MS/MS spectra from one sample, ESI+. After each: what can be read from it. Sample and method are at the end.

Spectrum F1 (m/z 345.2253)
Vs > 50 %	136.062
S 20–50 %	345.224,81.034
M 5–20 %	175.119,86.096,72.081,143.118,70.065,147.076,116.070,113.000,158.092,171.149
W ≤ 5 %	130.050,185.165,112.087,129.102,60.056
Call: [M+H]+ of C14H28N6O4; a weak lead is Gly-Ile-Arg, CCC(C)C(NC(=O)CN)C(=O)NC(CCCN=C(N)N)C(=O)O or something close to it. Likely class: Polypeptides. Observed at 0.4 min.

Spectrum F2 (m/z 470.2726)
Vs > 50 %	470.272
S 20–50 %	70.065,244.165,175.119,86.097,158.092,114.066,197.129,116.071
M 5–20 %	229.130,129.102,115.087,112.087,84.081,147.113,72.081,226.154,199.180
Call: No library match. No confident formula. Small ions: 158.092 C6H12N3O2+, 129.102 C6H13N2O+, 116.071 C5H10NO2+, 115.087 C5H11N2O+, 114.066 C4H8N3O+, 112.087 C5H10N3+, 86.097 C5H12N+, 70.065 C4H8N+. Observed at 1.1 min.

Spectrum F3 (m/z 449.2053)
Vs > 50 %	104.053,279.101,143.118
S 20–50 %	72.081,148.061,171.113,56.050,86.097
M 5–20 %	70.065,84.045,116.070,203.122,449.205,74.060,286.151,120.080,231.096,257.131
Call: Tentative composition C18H33N4O7S+. This spectrum alone may not be enough to confirm it. Observed at 0.9 min.

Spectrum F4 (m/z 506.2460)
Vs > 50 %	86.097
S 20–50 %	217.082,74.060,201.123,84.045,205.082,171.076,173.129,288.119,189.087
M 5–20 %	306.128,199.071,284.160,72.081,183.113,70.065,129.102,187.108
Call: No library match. No confident formula. Small ions: 173.129 C8H17N2O2+, 171.076 C7H11N2O3+, 129.102 C6H13N2O+, 86.097 C5H12N+, 84.045 C4H6NO+, 74.060 C3H8NO+, 72.081 C4H10N+, 70.065 C4H8N+. Observed at 0.6 min.

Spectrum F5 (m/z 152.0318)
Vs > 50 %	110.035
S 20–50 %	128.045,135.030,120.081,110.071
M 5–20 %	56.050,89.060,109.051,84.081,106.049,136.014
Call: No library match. No confident formula. Small ions: 135.030 C5H3N4O+, 110.035 C4H4N3O+, 56.050 C3H6N+. Observed at 0.4 min.

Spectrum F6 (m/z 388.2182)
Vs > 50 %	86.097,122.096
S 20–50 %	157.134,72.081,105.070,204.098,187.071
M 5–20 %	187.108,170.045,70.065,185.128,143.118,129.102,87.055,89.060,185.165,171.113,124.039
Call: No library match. Ranked ion formulas (unconfirmed): C16H30N5O6+ (score 0.54, explains 100%). Top candidate: [M+H]+ of C16H29N5O6. Small ions: 170.045 C7H8NO4+, 157.134 C8H17N2O+, 143.118 C7H15N2O+, 122.096 C8H12N+, 105.070 C8H9+, 86.097 C5H12N+, 72.081 C4H10N+, 70.065 C4H8N+. Observed at 0.6 min.

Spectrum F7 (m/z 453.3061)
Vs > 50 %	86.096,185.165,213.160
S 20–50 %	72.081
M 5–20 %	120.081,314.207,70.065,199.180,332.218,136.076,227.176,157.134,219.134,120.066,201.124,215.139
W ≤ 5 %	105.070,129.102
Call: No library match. Ranked ion formulas (unconfirmed): C23H41N4O5+ (score 0.60, explains 100%). Top candidate: [M+H]+ of C23H40N4O5. Small ions: 157.134 C8H17N2O+, 136.076 C8H10NO+, 120.081 C8H10N+, 120.066 C4H10NO3+, 86.096 C5H12N+, 72.081 C4H10N+, 70.065 C4H8N+. Observed at 0.7 min.

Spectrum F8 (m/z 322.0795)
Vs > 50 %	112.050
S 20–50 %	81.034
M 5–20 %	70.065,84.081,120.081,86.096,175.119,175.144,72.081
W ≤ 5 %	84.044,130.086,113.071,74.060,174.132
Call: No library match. Ranked ion formulas (unconfirmed): C10H17N3O7P+ (score 0.43, explains 84%); C11H17ClN3O6+ (score 0.11, explains 87%). Small ions: 120.081 C8H10N+, 112.050 C4H6N3O+, 86.096 C5H12N+, 84.081 C5H10N+, 81.034 C5H5O+, 72.081 C4H10N+, 70.065 C4H8N+. Observed at 0.4 min.

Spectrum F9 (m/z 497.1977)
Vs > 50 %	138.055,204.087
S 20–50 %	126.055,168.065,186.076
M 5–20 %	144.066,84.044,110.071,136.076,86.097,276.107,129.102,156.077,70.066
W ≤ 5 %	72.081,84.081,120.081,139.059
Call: Likely (NAG)(NAM)-None, CC(=O)NC1C(OC2C(CO)OC(O)C(NC(C)=O)C2OC(C)C(=O)O)OC(CO)C(O)C1O or a close isomer (C19H32N2O13, [M+H]+). Likely class: Organooxygen compounds. Observed at 0.4 min.
Chance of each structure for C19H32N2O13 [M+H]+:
0.23 (NAG)(NAM)-None, CC(=O)NC1C(OC2C(CO)OC(O)C(NC(C)=O)C2OC(C)C(=O)O)OC(CO)C(O)C1O
0.15 beta-MurNAc-(1->4)-GlcpNAc, CC(=O)NC1C(O)OC(CO)C(OC2OC(CO)C(O)C(OC(C)C(=O)O)C2NC(C)=O)C1O
0.62 something else

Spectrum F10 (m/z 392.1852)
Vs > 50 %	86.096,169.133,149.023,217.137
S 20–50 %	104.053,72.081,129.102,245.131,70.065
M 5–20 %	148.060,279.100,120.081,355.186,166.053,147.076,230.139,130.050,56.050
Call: [M+H]+ of C16H29N3O6S; a weak lead is Leu-Met-Glu, CSCCC(NC(=O)C(N)CC(C)C)C(=O)NC(CCC(=O)O)C(=O)O or something close to it. Observed at 1.0 min.
Chance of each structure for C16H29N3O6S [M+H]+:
0.14 Leu-Met-Glu, CSCCC(NC(=O)C(N)CC(C)C)C(=O)NC(CCC(=O)O)C(=O)O
0.86 something else

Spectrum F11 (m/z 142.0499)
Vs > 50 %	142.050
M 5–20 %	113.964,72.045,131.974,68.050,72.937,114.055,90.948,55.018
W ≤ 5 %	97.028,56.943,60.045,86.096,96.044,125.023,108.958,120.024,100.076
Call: Tentative composition C6H8NO3+. Another ion of the same compound would help confirm this. Observed at 0.5 min.

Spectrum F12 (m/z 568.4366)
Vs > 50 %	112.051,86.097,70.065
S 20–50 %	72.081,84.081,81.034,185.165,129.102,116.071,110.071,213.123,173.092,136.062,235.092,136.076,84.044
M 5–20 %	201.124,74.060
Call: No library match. No confident formula. Small ions: 129.102 C6H13N2O+, 116.071 C5H10NO2+, 112.051 C4H6N3O+, 86.097 C5H12N+, 84.081 C5H10N+, 81.034 C5H5O+, 72.081 C4H10N+, 70.065 C4H8N+. Observed at 0.6 min.

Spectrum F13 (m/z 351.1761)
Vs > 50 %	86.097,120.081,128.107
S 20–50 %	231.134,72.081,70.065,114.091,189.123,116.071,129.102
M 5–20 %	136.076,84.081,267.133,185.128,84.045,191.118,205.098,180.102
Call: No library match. Ranked ion formulas (unconfirmed): C14H27N2O8+ (score 0.69, explains 97%). Top candidate: [M+H]+ of C14H26N2O8. Losses from the precursor: C6H10O5 to 189.123. Small ions: 129.102 C6H13N2O+, 128.107 C7H14NO+, 120.081 C8H10N+, 116.071 C5H10NO2+, 114.091 C6H12NO+, 86.097 C5H12N+, 72.081 C4H10N+, 70.065 C4H8N+. Observed at 0.7 min.

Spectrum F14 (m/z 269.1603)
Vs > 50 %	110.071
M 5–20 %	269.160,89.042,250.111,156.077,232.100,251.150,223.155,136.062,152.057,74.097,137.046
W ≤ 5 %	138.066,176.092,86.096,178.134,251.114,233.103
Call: [M+H]+ of C12H20N4O3; a weak lead is Histidinyl-Isoleucine, CCC(C)C(NC(=O)C(N)Cc1c[nH]cn1)C(=O)O or something close to it. Likely class: Carboxylic acids and derivatives. Observed at 0.4 min.
Chance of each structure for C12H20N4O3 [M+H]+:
0.30 Histidinyl-Leucine, CC(C)CC(NC(=O)C(N)Cc1c[nH]cn1)C(=O)O
0.27 Histidinyl-Isoleucine, CCC(C)C(NC(=O)C(N)Cc1c[nH]cn1)C(=O)O
0.43 something else

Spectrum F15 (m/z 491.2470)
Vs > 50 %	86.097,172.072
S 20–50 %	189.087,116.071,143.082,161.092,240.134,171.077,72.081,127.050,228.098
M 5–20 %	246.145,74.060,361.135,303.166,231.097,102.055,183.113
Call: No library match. Ranked ion formulas (unconfirmed): C22H36N4NaO7+ (score 0.31, explains 96%). Small ions: 172.072 C6H10N3O3+, 171.077 C7H11N2O3+, 161.092 C6H13N2O3+, 143.082 C6H11N2O2+, 127.050 C5H7N2O2+, 116.071 C5H10NO2+, 86.097 C5H12N+, 72.081 C4H10N+. Observed at 0.8 min.

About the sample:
Source given for the study: environmental samples
Acquired on: Q Exactive
Preparation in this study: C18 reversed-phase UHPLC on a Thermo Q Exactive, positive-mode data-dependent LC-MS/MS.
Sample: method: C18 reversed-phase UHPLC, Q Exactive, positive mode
Data set: EMP 500 Metabolomics
Keywords: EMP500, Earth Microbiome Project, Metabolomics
